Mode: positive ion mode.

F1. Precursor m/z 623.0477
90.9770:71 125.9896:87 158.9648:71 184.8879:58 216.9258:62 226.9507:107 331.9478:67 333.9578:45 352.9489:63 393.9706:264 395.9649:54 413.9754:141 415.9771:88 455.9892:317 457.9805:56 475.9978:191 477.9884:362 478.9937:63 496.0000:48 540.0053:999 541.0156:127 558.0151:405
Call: Reads as inorganic or metal-containing ion. A better scan would help confirm this. It comes off at 703 s.

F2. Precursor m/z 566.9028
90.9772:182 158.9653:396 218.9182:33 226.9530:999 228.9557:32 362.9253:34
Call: Reads as inorganic or metal-containing ion. It comes off at 787 s.

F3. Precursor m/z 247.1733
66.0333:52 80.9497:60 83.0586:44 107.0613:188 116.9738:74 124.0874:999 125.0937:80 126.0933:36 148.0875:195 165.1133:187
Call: Tentative composition C16H23O2+. It comes off at 644 s.

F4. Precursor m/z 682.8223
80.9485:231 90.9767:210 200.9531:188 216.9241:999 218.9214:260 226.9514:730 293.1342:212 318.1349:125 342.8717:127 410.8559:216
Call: Reads as inorganic or metal-containing ion. It comes off at 781 s.

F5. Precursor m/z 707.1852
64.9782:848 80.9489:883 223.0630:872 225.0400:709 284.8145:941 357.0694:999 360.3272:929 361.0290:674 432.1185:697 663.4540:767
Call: The ion is C30H36NaO18+. Another ion of the same compound would help confirm this. It comes off at 602 s.

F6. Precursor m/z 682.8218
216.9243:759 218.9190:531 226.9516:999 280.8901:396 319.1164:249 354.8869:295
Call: Reads as inorganic or metal-containing ion. It comes off at 764 s.

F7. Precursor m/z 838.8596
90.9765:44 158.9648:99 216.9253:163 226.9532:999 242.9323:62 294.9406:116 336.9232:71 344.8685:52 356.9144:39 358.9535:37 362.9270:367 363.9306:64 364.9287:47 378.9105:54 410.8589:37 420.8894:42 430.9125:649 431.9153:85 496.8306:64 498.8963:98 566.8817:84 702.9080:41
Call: Probably not a sample metabolite as such: salt cluster ion, C12H8O20F6Na11+. It comes off at 786 s.

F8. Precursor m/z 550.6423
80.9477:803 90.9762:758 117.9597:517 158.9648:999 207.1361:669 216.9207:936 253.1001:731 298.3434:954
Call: Reads as inorganic or metal-containing ion. A better scan would help confirm this. It comes off at 741 s.

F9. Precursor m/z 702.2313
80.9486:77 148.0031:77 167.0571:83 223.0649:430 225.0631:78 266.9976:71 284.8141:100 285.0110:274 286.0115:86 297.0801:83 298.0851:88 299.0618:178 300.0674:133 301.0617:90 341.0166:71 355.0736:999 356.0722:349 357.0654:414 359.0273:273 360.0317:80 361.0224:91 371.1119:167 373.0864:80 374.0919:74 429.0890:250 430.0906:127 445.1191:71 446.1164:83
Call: Reads as siloxane background ion. It comes off at 603 s.

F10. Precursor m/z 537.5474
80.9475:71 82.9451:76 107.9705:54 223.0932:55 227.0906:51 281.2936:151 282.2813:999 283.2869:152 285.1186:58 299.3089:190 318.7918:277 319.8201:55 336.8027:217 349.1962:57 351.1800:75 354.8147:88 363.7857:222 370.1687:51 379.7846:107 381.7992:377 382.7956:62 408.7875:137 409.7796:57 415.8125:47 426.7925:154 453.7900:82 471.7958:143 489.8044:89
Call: Reads as inorganic or metal-containing ion. It comes off at 648 s.

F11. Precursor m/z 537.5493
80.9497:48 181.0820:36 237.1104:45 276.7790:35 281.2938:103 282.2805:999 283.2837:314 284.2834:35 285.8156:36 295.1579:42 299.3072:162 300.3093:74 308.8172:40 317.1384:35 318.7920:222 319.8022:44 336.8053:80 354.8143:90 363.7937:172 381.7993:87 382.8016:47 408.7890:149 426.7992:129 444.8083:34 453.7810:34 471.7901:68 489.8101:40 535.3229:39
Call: Reads as inorganic or metal-containing ion. A better scan would help confirm this. It comes off at 658 s.

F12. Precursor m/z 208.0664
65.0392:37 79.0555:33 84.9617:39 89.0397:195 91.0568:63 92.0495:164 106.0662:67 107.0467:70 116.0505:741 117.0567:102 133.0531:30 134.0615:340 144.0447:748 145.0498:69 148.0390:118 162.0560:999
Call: Likely formula C7H13NO4S ([M+H]+, ion C7H14NO4S+). Likely class: Carboxylic acids and derivatives. It comes off at 178 s.
Assigned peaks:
162.0560: C6H12NO2S+ (CH2O2 lost)
134.0615: C5H12NOS+ (C2H2O3 lost)
116.0505: C5H10NS+ (C2H4O4 lost)
107.0467: C7H7O+
92.0495: C6H6N+
91.0568: C4H11S+

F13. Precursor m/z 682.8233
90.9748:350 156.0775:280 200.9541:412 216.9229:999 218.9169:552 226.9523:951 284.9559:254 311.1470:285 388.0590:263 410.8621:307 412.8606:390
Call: Reads as inorganic or metal-containing ion. It comes off at 777 s.

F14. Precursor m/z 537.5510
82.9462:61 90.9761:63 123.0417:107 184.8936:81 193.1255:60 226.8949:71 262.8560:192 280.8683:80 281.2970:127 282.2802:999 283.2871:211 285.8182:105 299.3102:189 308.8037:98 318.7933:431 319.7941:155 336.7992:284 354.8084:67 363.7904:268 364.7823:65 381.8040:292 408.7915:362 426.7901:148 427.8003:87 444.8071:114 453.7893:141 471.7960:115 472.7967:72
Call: Reads as inorganic or metal-containing ion. It comes off at 647 s.

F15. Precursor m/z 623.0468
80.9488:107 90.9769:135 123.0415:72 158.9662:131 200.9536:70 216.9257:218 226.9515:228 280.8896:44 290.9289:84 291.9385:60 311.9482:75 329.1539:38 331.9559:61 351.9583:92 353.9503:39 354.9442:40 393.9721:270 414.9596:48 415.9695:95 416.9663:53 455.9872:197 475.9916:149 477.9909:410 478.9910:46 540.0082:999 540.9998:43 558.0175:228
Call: Reads as inorganic or metal-containing ion. A better scan would help confirm this. It comes off at 734 s.

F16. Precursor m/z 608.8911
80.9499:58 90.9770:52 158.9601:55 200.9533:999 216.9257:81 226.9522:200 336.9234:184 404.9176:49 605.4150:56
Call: Reads as inorganic or metal-containing ion. It comes off at 787 s.

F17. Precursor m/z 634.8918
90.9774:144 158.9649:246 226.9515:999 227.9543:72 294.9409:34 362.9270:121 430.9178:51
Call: Reads as inorganic or metal-containing ion. It comes off at 789 s.

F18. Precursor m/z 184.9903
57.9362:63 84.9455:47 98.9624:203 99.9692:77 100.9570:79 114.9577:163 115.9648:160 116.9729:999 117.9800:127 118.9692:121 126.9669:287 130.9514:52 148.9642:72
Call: Reads as inorganic or metal-containing ion. It comes off at 628 s.

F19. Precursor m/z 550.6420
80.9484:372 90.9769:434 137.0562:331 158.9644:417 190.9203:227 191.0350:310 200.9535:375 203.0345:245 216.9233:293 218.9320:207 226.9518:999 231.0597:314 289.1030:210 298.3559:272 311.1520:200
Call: Reads as inorganic or metal-containing ion. A better scan would help confirm this. It comes off at 772 s.

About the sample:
Species: Homo sapiens
Instrument: maXis
Preparation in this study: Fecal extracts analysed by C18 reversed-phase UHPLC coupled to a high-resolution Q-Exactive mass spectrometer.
Clinical group: Crohn's disease
Material: feces
Dataset: IBD Severity Part 2 Human Samples
Tags: Human, IBD, Fecal, Serum
